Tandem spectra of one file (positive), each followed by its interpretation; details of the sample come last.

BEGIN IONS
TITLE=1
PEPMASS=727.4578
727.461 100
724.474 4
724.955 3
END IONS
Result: Ion formula C37H68NaO12+; adduct and structure open. This ion alone may not settle the call. Eluted at 8.4 min.

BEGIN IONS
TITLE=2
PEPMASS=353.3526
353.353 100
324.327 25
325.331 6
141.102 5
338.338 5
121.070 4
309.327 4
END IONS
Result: Ion C22H45N2O+, likely [M+H]+ of C22H44N2O; structure open. Confidence 0.78. Eluted at 8.6 min.
Annotated peaks: 353.353: C22H45N2O+ precursor | 324.327: C21H42NO+ loss of CH3N | 309.327: C20H41N2+ loss of C2H4O | 141.102: C7H13N2O+
Chance of each structure: 2-(2-heptadecyl-4,5-dihydroimidazol-1-yl)ethanol, CCCCCCCCCCCCCCCCCC1=NCCN1CCO as [M+H]+: 0.43 | CCCCCCCCCCCCCCCC1=NCC[N+]1(CC)CCO as [M]+: 0.04 | other: 0.53

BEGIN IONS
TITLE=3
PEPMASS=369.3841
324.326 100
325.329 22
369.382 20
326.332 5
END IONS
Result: [M+H]+ of C23H48N2O; probably Stearamidopropyl dimethylamine, CCCCCCCCCCCCCCCCCC(=O)NCCCN(C)C or a near isomer. Likely class: Fatty Acyls. Confidence 0.80. Eluted at 8.7 min.
Annotated peaks: 369.382: C23H49N2O+ precursor | 324.326: C21H42NO+ loss of C2H7N
Chance of each structure for C23H48N2O [M+H]+: Stearamidopropyl dimethylamine, CCCCCCCCCCCCCCCCCC(=O)NCCCN(C)C: 0.80 | other: 0.20

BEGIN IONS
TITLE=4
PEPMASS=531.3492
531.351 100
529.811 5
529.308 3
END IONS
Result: Tentative composition C26H52NaO9+. This scan alone may not settle the call. Eluted at 8.4 min.

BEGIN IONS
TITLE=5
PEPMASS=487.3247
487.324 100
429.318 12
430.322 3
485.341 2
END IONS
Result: [M+Na]+ of C24H48O8; probably 3,6,9,12,15,18-Hexaoxatriacontanoic acid, CCCCCCCCCCCCOCCOCCOCCOCCOCCOCC(=O)O or a near isomer. This scan alone may not settle the call. Confidence 0.70. Eluted at 8.8 min.
Chance of each structure for C24H48O8 [M+Na]+: 3,6,9,12,15,18-Hexaoxatriacontanoic acid, CCCCCCCCCCCCOCCOCCOCCOCCOCCOCC(=O)O: 0.70 | other: 0.30

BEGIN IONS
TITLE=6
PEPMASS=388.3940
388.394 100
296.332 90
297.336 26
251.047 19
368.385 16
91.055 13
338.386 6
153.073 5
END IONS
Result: [M]+ of C27H50N; probably N-Benzyldimethylstearyl ammonium, CCCCCCCCCCCCCCCCCC[N+](C)(C)Cc1ccccc1 or a near isomer. Likely class: Benzene and substituted derivatives. Confidence 0.90. Eluted at 9.9 min.
Annotated peaks: 388.394: C27H50N+ precursor | 296.332: C20H42N+ loss of C7H8 | 91.055: C7H7+
Chance of each structure for C27H50N [M]+: N-Benzyldimethylstearyl ammonium, CCCCCCCCCCCCCCCCCC[N+](C)(C)Cc1ccccc1: 0.90 | other: 0.10

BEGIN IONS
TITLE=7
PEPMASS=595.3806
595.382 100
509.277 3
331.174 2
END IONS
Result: Tentative composition C33H55O9+. This scan alone may not settle the call. Confidence 0.82. Eluted at 8.5 min.
Annotated peaks: 595.382: C33H55O9+ precursor | 509.277: C27H41O9+ loss of C6H14 | 331.174: C16H27O7+

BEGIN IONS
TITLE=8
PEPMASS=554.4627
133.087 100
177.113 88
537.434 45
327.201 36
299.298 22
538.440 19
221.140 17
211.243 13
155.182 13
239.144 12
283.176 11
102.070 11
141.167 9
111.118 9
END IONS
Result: Tentatively CCCCCCCCCCCCCCCOCCOCCOCCOCCOCCOCCOCCO or a related isomer (C29H60O8, [M+NH4]+). Likely class: Organooxygen compounds. Confidence 0.54. Eluted at 10.2 min.
Annotated peaks: 537.434: C29H61O8+ loss of NH3 | 327.201: C14H31O8+ | 299.298: C19H39O2+ | 283.176: C12H27O7+ | 211.243: C15H31+ | 111.118: C8H15+
Chance of each structure for C29H60O8 [M+NH4]+: CCCCCCCCCCCCCCCOCCOCCOCCOCCOCCOCCOCCO: 0.54 | other: 0.46

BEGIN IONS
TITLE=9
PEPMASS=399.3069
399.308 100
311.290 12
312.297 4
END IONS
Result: Ion formula C21H44NaO5+; adduct and structure open. This ion alone may not settle the call. Eluted at 9.3 min.

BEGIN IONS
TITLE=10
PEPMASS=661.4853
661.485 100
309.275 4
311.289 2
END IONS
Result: Tentatively CCCCCCCCCCCCCCCCOCCOCCOCCOCCOCCOCCOCCOCCOCCO or a related isomer (C34H70O10, [M+Na]+). Likely class: Organooxygen compounds. This ion alone may not settle the call. Confidence 0.51. Eluted at 10.5 min.
Annotated peaks: 661.485: C34H70NaO10+ precursor | 309.275: C18H38NaO2+

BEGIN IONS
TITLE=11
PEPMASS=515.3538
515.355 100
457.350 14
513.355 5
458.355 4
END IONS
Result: Ion formula C26H52NaO8+; adduct and structure open. This scan alone may not settle the call. Confidence 0.92. Eluted at 9.7 min.

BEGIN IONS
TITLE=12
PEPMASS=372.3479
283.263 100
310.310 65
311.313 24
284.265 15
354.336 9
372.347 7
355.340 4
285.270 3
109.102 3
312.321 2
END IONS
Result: Ion C22H46NO3+, likely [M+H]+ of C22H45NO3; structure open. Confidence 0.82. Eluted at 8.4 min.
Annotated peaks: 372.347: C22H46NO3+ precursor | 354.336: C22H44NO2+ loss of H2O | 310.310: C20H40NO+ loss of C2H6O2 | 283.263: C18H35O2+ loss of C4H11NO
Chance of each structure for C22H46NO3 [M]+: 2-hexadecanoyloxyethyl-(2-hydroxyethyl)-dimethylazanium, CCCCCCCCCCCCCCCC(=O)OCC[N+](C)(C)CCO: 0.11 | other: 0.89

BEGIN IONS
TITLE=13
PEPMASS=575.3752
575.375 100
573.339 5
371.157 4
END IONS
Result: Tentative composition C28H56NaO10+. This scan alone may not settle the call. Eluted at 8.4 min.

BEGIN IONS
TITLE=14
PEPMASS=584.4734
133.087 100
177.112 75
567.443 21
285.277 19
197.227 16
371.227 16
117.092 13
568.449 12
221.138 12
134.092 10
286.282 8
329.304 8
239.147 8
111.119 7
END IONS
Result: Tentatively CCCCCCCCCCCCCCOCCOCCOCCOCCOCCOCCOCCOCCO or a related isomer (C30H62O9, [M+NH4]+). Likely class: Organooxygen compounds. Confidence 0.52. Eluted at 9.7 min.
Annotated peaks: 567.443: C30H63O9+ loss of NH3 | 371.227: C16H35O9+ | 285.277: C18H37O2+ | 239.147: C10H23O6+ | 221.138: C10H21O5+ | 197.227: C14H29+ | 177.112: C8H17O4+ | 133.087: C6H13O3+ | 117.092: C6H13O2+ | 111.119: C8H15+
Chance of each structure for C30H62O9 [M+NH4]+: CCCCCCCCCCCCCCOCCOCCOCCOCCOCCOCCOCCOCCO: 0.52 | other: 0.48

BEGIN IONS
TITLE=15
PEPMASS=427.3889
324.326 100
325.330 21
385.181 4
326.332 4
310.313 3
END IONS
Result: Tentatively carboxymethyl-dimethyl-[3-(octadecanoylamino)propyl]azanium, CCCCCCCCCCCCCCCCCC(=O)NCCC[N+](C)(C)CC(=O)[O-] or a related isomer (C25H50N2O3, [M+H]+). Confidence 0.69. Eluted at 8.7 min.
Annotated peaks: 324.326: C21H42NO+
Chance of each structure for C25H50N2O3 [M+H]+: carboxymethyl-dimethyl-[3-(octadecanoylamino)propyl]azanium, CCCCCCCCCCCCCCCCCC(=O)NCCC[N+](C)(C)CC(=O)[O-]: 0.69 | CC(C)CCCCCCCCCCCCCCC(=O)NCCC[N+](C)(C)CC(=O)[O-]: 0.06 | other: 0.25

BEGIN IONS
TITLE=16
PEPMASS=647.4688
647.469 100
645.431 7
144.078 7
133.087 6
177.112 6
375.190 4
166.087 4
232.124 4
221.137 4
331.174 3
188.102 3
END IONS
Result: Ion C33H68NaO10+, likely [M+Na]+ of C33H68O10; structure open. This scan alone may not settle the call. Confidence 0.70. Eluted at 10.0 min.
Annotated peaks: 647.469: C33H68NaO10+ precursor | 221.137: C10H21O5+ | 177.112: C8H17O4+ | 133.087: C6H13O3+
Chance of each structure for C33H68O10 [M+Na]+: CCCCCCCCCCCCCCCOCCOCCOCCOCCOCCOCCOCCOCCOCCO: 0.15 | CCCCCCCCCCCCOCC(C)OCC(C)OCC(C)OCCOCCOCCOCCOCCOCCO: 0.06 | CCCCCCCCCCCCCOCCOCCOCCOCCOCCOCCOCCOCCOCCOCC: 0.05 | other: 0.74

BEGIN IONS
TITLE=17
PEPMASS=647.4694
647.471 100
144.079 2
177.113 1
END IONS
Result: Ion C33H68NaO10+, likely [M+Na]+ of C33H68O10; structure open. This scan alone may not settle the call. Confidence 0.72. Eluted at 10.1 min.
Annotated peaks: 647.471: C33H68NaO10+ precursor | 177.113: C8H17O4+
Chance of each structure for C33H68O10 [M+Na]+: CCCCCCCCCCCCCCCOCCOCCOCCOCCOCCOCCOCCOCCOCCO: 0.17 | CCCCCCCCCCCCOCC(C)OCC(C)OCC(C)OCCOCCOCCOCCOCCOCCO: 0.07 | CCCCCCCCCCCCCOCCOCCOCCOCCOCCOCCOCCOCCOCCOCC: 0.06 | other: 0.70

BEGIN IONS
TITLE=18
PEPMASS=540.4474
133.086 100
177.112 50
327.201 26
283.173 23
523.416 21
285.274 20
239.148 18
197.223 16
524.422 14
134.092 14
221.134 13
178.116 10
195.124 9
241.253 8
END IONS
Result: Ion C28H62NO8+, likely [M+NH4]+ of C28H58O8; structure open. Likely class: Organooxygen compounds. This scan alone may not settle the call. Confidence 0.82. Eluted at 9.7 min.
Annotated peaks: 523.416: C28H59O8+ loss of NH3 | 327.201: C14H31O8+ | 283.173: C12H27O7+ | 241.253: C16H33O+ | 239.148: C10H23O6+ | 195.124: C8H19O5+
Chance of each structure for C28H58O8 [M+NH4]+: CCCCCCCCCCCCCCOCCOCCOCCOCCOCCOCCOCCO: 0.36 | other: 0.64

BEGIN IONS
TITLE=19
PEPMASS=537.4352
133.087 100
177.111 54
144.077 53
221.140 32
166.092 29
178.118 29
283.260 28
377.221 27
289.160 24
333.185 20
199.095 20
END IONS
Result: Ion C29H61O8+, likely [M+H]+ of C29H60O8; structure open. Confidence 0.71. Eluted at 10.2 min.
Annotated peaks: 283.260: C18H35O2+ | 199.095: C10H15O4+
Chance of each structure for C29H60O8 [M+H]+: CCCCCCCCCCCCCCCOCCOCCOCCOCCOCCOCCOCCO: 0.44 | CCCCCCCCCCCCCOCC(C)OCC(C)OCCOCCOCCOCCOCCO: 0.04 | other: 0.52

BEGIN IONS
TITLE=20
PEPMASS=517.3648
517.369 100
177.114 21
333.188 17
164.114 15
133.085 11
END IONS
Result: Tentative composition C26H54NaO8+. This ion alone may not settle the call. Confidence 0.65. Eluted at 8.9 min.
Annotated peaks: 517.369: C26H54NaO8+ precursor | 333.188: C14H30NaO7+ | 177.114: C8H17O4+ | 133.085: C6H13O3+

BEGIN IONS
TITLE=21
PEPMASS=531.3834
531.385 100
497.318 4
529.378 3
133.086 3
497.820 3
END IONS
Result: Ion formula C27H56NaO8+; adduct and structure open. This ion alone may not settle the call. Eluted at 8.9 min.

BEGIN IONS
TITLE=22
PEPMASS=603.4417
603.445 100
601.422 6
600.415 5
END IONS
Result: Tentative composition C31H64NaO9+. This scan alone may not settle the call. Eluted at 9.9 min.

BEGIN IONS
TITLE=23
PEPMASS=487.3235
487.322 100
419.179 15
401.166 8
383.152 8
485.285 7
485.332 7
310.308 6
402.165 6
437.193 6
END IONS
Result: Tentative composition C24H48NaO8+. This scan alone may not settle the call. Eluted at 8.4 min.

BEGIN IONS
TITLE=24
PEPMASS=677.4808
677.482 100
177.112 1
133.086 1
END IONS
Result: Tentatively CCCCCCCCCCCCCCOCCOCCOCCOCCOCCOCCOCCOCCOCCOCCO or a related isomer (C34H70O11, [M+Na]+). Likely class: Organooxygen compounds. This ion alone may not settle the call. Confidence 0.50. Eluted at 9.6 min.
Annotated peaks: 677.482: C34H70NaO11+ precursor | 177.112: C8H17O4+ | 133.086: C6H13O3+

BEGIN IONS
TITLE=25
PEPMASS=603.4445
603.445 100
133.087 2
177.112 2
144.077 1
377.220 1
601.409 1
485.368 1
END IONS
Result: Ion C31H64NaO9+, likely [M+Na]+ of C31H64O9; structure open. Confidence 0.81. Eluted at 10.1 min.
Chance of each structure for C31H64O9 [M+Na]+: CCCCCCCCCCCCCOCCOCCOCCOCCOCCOCCOCCOCCOCC: 0.16 | CCCCCCCCCCCCCCCOCCOCCOCCOCCOCCOCCOCCOCCO: 0.05 | CCCCCCCCCCCCOCC(C)OCC(C)OCC(C)OCCOCCOCCOCCOCCO: 0.04 | other: 0.75

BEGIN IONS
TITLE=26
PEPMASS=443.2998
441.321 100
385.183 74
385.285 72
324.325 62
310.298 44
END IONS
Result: Tentative composition C22H44NaO7+. This scan alone may not settle the call. Eluted at 8.9 min.

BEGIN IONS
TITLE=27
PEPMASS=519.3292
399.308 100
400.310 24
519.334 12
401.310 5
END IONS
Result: Ion C28H48NaO7+, likely [M+Na]+ of C28H48O7; structure open. Confidence 0.70. Eluted at 11.2 min.
Chance of each structure for C28H48O7 [M+Na]+: CCCCCCCCCCCCCOCCOCCOCCOCCOC(=O)c1ccccc1O (in silico): 0.12 | other: 0.88

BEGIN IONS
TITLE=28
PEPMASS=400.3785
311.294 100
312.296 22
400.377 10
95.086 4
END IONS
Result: Ion C24H50NO3+, likely [M]+ of C24H50NO3; structure open. Confidence 0.83. Eluted at 9.2 min.
Annotated peaks: 400.377: C24H50NO3+ precursor | 311.294: C20H39O2+ loss of C4H11NO | 95.086: C7H11+
Chance of each structure for C24H50NO3 [M]+: 2-hydroxyethyl-dimethyl-(2-octadecanoyloxyethyl)azanium, CCCCCCCCCCCCCCCCCC(=O)OCC[N+](C)(C)CCO: 0.46 | other: 0.54

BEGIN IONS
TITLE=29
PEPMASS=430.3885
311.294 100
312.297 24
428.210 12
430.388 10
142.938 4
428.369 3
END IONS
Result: Tentative composition C25H52NO4+. Confidence 0.86. Eluted at 9.0 min.
Annotated peaks: 430.388: C25H52NO4+ precursor | 311.294: C20H39O2+

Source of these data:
Species named by the depositors: Homo sapiens
MS platform: maXis
Preparation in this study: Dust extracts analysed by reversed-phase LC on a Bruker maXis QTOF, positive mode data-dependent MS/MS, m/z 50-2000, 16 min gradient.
Health: no asthma
Material: child mattress dust
Title: Mattress Dust
